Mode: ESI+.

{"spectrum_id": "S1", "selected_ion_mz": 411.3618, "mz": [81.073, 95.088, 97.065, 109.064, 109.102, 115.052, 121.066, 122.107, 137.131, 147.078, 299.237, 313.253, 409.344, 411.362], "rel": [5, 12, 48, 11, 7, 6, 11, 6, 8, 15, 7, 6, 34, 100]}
Ion C29H47O+, likely [M+H]+ of C29H46O; structure open. Elutes at 8.6 min.

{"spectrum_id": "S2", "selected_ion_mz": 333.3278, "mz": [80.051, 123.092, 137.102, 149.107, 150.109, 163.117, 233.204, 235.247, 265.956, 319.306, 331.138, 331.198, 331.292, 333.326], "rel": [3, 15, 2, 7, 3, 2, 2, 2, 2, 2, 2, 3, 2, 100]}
Composition C22H41N2+; not identified further. A better scan would help confirm this. Elutes at 8.6 min.

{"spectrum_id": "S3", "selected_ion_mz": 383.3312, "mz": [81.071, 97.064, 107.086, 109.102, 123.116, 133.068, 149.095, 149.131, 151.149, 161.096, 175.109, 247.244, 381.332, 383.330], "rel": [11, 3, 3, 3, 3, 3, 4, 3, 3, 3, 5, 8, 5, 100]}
Best ion formula, uncertain: C27H43O+. Elutes at 8.5 min.

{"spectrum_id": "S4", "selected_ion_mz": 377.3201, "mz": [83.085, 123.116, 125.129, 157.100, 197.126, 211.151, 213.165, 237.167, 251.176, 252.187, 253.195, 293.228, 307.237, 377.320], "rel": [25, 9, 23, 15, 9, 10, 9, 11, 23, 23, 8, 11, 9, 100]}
Composition C28H41+; not identified further. A better scan would help confirm this. Elutes at 8.6 min.

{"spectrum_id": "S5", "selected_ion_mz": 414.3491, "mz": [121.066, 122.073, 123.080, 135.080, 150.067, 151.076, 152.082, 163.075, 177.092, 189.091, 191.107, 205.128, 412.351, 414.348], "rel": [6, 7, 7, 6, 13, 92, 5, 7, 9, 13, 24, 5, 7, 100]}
Candidate ion formulas, none certain: C24H49NO2P+ 0.14. Elutes at 8.3 min.

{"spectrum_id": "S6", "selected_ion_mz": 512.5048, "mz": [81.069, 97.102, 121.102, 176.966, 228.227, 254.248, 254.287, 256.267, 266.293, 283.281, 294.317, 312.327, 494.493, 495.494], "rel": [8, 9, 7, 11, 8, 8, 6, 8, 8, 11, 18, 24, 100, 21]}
Likely the lipid Cer 32:0;O2 (C32H65NO3, [M+H]+). Estimated probability 0.75. Elutes at 8.5 min.
Peak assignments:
  494.493 C32H64NO2+ (loss of H2O)
  312.327 C20H42NO+
  294.317 C20H40N+
  254.248 C16H32NO+
  121.102 C9H13+
  81.069 C6H9+

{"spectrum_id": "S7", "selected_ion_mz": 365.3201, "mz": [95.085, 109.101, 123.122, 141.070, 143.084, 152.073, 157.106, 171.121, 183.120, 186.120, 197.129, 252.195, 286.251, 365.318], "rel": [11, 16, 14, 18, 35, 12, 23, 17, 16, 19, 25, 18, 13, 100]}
Best ion formula, uncertain: C27H41+. A better scan would help confirm this. Elutes at 8.3 min.

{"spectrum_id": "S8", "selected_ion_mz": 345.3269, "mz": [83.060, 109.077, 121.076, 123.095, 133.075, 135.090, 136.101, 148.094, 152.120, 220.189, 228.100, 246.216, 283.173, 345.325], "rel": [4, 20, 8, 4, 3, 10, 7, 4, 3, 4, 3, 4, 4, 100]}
Best ion formula, uncertain: C23H41N2+. A better scan would help confirm this. Elutes at 8.5 min.

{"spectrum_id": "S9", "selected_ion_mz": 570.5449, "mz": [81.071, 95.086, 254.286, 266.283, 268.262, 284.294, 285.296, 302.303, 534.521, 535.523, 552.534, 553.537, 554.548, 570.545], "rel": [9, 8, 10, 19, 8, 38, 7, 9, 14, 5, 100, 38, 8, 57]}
A weak lead: Cer 35:0;O3, C35H71NO4, [M+H]+. Estimated probability 0.52. Elutes at 8.3 min.
Peak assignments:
  570.545 C35H72NO4+ (precursor)
  552.534 C35H70NO3+ (loss of H2O)
  534.521 C35H68NO2+ (loss of 2 H2O)
  302.303 C18H40NO2+
  284.294 C18H38NO+
  268.262 C17H34NO+
  266.283 C18H36N+
  95.086 C7H11+

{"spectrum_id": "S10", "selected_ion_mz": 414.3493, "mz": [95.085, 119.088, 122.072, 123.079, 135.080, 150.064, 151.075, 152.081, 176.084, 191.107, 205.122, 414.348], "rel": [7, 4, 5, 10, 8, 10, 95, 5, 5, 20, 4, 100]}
By mass alone: 135.080 C9H11O+, 95.085 C7H11+. Candidate ion formulas, none certain: C24H49NO2P+ 0.17. Elutes at 8.3 min.

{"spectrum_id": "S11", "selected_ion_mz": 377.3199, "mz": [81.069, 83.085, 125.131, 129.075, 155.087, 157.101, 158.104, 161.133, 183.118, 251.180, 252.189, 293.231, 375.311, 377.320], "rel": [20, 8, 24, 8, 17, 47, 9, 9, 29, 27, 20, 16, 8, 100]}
Best ion formula, uncertain: C28H41+. A better scan would help confirm this. Elutes at 8.6 min.

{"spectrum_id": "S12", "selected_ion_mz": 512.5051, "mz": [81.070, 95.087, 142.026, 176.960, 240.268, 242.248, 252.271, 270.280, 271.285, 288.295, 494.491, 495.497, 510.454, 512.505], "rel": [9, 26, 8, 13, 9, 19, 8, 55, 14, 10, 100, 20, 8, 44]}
Composition C32H66NO3+; not identified further. A better scan would help confirm this. Elutes at 8.3 min.

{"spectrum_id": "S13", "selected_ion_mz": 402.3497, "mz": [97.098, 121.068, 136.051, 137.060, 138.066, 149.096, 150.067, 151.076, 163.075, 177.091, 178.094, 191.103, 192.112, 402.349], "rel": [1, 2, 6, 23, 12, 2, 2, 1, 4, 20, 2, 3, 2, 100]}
By mass alone: 151.076 C9H11O2+, 149.096 C10H13O+. Candidate ion formulas, none certain: C23H49NO2P+ 0.10. Elutes at 8.4 min.

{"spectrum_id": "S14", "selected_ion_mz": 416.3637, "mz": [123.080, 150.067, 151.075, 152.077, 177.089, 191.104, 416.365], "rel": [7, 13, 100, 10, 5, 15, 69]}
Candidate ion formulas, none certain: C26H46N3O+ 0.20. Elutes at 8.6 min.

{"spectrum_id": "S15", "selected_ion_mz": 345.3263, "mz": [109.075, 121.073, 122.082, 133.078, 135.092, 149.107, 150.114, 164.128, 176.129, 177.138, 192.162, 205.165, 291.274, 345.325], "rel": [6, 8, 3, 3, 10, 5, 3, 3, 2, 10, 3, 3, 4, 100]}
Best ion formula, uncertain: C23H41N2+. Elutes at 8.5 min.

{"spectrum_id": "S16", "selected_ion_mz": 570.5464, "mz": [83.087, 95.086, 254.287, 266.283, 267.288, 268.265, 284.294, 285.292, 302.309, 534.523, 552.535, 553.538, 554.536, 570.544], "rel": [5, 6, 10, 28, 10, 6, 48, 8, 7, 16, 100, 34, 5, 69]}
A weak lead: Cer 35:0;O3, C35H71NO4, [M+H]+. Estimated probability 0.52. Elutes at 8.4 min.
Peak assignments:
  570.544 C35H72NO4+ (precursor)
  552.535 C35H70NO3+ (loss of H2O)
  534.523 C35H68NO2+ (loss of 2 H2O)
  284.294 C18H38NO+
  266.283 C18H36N+
  95.086 C7H11+

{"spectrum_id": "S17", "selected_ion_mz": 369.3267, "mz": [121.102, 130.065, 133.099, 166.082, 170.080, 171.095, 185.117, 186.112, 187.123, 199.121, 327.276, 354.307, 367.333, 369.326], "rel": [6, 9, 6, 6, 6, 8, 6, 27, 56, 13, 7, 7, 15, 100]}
Best ion formula, uncertain: C25H41N2+. Elutes at 8.7 min.

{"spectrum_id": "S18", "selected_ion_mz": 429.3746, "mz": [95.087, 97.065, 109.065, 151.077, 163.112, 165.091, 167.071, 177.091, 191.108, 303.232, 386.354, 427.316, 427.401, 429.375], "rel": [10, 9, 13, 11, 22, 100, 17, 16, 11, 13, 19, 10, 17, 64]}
By mass alone: 167.071 C9H11O3+, 165.091 C10H13O2+, 163.112 C11H15O+, 109.065 C7H9O+, 97.065 C6H9O+. Elutes at 8.7 min.

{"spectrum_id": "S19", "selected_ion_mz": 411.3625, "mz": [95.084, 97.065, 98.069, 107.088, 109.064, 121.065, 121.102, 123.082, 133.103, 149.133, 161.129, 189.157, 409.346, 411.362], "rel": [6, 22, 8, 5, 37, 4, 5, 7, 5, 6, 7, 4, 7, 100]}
Best ion formula, uncertain: C29H47O+. Estimated probability 0.57. Elutes at 8.6 min.
Possible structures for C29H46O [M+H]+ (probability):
  Stigmasta-4,22-dien-3-one, CCC(C=CC(C)C1CCC2C3CCC4=CC(=O)CCC4(C)C3CCC12C)C(C)C (14%)
  C=C(CCC(C)C1CCC2C3CCC4=CC(=O)CCC4(C)C3CCC12C)C(C)(C)C (5%)
  C=C(C)C(C)(C)CCC(C)C1CCC2C3CCC4=CC(=O)CCC4(C)C3CCC12C (5%)
  CCC(=CCC(C)C)C(C)C1CCC2C3CCC4=CC(=O)CCC4(C)C3CCC12C (3%)
  CC=C(CCC(C)C1CCC2C3CCC4=CC(=O)CCC4(C)C3CCC12C)C(C)C (3%)
  not listed (70%)
Peak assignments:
  411.362 C29H47O+ (precursor)
  149.133 C11H17+
  121.065 C8H9O+
  109.064 C7H9O+
  97.065 C6H9O+
  95.084 C7H11+

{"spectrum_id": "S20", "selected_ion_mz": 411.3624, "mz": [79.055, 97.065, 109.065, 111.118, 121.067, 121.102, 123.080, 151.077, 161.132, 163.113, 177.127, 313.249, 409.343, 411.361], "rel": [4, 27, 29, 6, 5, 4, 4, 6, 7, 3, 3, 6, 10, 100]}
Best ion formula, uncertain: C29H47O+. Estimated probability 0.59. Elutes at 8.6 min.
Possible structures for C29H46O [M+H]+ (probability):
  Stigmasta-4,22-dien-3-one, CCC(C=CC(C)C1CCC2C3CCC4=CC(=O)CCC4(C)C3CCC12C)C(C)C (10%)
  CC(C)=C(C)CCC(C)C1CCC2C3C(C)CC4=CC(=O)CCC4(C)C3CCC12C (8%)
  C=C(CCC(C)C1CCC2C3CCC4=CC(=O)CCC4(C)C3CCC12C)C(C)(C)C (5%)
  C=C(C)C(C)(C)CCC(C)C1CCC2C3CCC4=CC(=O)CCC4(C)C3CCC12C (5%)
  CCC(=CCC(C)C)C(C)C1CCC2C3CCC4=CC(=O)CCC4(C)C3CCC12C (4%)
  not listed (68%)
Peak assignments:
  411.361 C29H47O+ (precursor)
  177.127 C12H17O+
  161.132 C12H17+
  123.080 C8H11O+
  109.065 C7H9O+
  97.065 C6H9O+

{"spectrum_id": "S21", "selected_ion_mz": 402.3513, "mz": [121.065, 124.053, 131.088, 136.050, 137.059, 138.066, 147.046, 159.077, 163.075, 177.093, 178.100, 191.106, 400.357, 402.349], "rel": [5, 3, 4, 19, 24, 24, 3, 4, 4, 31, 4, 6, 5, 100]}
By mass alone: 138.066 C6H8N3O+, 121.065 C8H9O+. Elutes at 8.4 min.

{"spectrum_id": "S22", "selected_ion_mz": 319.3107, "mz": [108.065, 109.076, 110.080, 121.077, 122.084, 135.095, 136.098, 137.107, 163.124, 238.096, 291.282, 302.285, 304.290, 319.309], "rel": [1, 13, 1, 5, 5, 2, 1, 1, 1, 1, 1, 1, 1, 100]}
Tentatively N,N-dimethyl-1-tetradecylpyridin-1-ium-4-amine, CCCCCCCCCCCCCC[n+]1ccc(N(C)C)cc1 or a related isomer (C21H39N2, [M]+). A better scan would help confirm this. Estimated probability 0.67. Elutes at 8.4 min.
Possible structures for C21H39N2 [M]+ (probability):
  N,N-dimethyl-1-tetradecylpyridin-1-ium-4-amine, CCCCCCCCCCCCCC[n+]1ccc(N(C)C)cc1 (67%)
  not listed (33%)
Peak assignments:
  319.309 C21H39N2+ (precursor)
  137.107 C8H13N2+ (loss of C13H26)
  122.084 C7H10N2+•
  109.076 C6H9N2+

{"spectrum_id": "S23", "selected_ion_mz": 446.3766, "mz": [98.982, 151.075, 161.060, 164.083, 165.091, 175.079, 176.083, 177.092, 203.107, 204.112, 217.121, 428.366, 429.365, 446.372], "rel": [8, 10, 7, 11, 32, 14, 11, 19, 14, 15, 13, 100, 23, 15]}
Losses from the precursor: H2O to 428.366. By mass alone: 165.091 C10H13O2+. Elutes at 8.5 min.

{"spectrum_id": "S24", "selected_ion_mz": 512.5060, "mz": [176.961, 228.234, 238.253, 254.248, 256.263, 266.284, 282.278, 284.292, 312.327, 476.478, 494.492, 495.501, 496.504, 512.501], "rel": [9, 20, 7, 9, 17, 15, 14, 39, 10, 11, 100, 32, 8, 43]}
A weak lead: Cer 32:0;O2, C32H65NO3, [M+H]+. Estimated probability 0.60. Elutes at 8.4 min.
Peak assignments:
  512.501 C32H66NO3+ (precursor)
  494.492 C32H64NO2+ (loss of H2O)
  282.278 C18H36NO+
  266.284 C18H36N+
  256.263 C16H34NO+
  254.248 C16H32NO+
  238.253 C16H32N+

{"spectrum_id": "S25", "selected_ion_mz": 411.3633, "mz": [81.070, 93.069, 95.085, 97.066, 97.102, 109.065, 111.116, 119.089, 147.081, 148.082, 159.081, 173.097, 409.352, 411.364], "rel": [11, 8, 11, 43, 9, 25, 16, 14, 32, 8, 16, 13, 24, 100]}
By mass alone: 111.116 C8H15+, 109.065 C7H9O+, 95.085 C7H11+, 93.069 C7H9+, 81.070 C6H9+. Elutes at 8.6 min.

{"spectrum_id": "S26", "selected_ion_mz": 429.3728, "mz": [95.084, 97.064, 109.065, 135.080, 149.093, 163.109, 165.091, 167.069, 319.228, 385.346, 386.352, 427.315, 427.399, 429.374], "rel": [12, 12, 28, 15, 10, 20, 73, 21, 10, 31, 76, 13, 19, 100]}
Best ion formula, uncertain: C29H49O2+. Elutes at 8.7 min.

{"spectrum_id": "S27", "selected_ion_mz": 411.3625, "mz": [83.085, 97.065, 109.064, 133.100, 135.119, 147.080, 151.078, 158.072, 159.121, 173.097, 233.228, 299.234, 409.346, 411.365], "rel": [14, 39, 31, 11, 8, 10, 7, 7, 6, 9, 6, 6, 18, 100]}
By mass alone: 97.065 C6H9O+, 83.085 C6H11+. Elutes at 8.6 min.

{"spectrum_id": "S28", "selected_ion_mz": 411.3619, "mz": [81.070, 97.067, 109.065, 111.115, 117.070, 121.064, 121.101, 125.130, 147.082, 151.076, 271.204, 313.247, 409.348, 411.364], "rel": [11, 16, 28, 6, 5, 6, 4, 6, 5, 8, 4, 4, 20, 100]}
Best ion formula, uncertain: C29H47O+. A better scan would help confirm this. Elutes at 8.6 min.

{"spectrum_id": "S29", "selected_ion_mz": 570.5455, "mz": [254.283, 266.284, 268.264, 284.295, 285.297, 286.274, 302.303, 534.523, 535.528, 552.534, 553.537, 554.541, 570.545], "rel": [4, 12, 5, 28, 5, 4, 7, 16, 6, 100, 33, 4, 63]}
A weak lead: Cer 35:0;O3, C35H71NO4, [M+H]+. Estimated probability 0.52. Elutes at 8.5 min.
Peak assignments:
  570.545 C35H72NO4+ (precursor)
  552.534 C35H70NO3+ (loss of H2O)
  534.523 C35H68NO2+ (loss of 2 H2O)
  286.274 C17H36NO2+
  284.295 C18H38NO+
  268.264 C17H34NO+
  266.284 C18H36N+
  254.283 C17H36N+

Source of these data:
Organism: Homo sapiens
Acquired on: maXis
Study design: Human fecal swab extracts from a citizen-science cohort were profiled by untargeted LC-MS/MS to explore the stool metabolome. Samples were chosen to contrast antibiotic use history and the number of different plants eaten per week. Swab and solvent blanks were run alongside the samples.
Extract: 90% ethanol
Material: feces (swab extract)
Study: AMG 500 09202016
MassIVE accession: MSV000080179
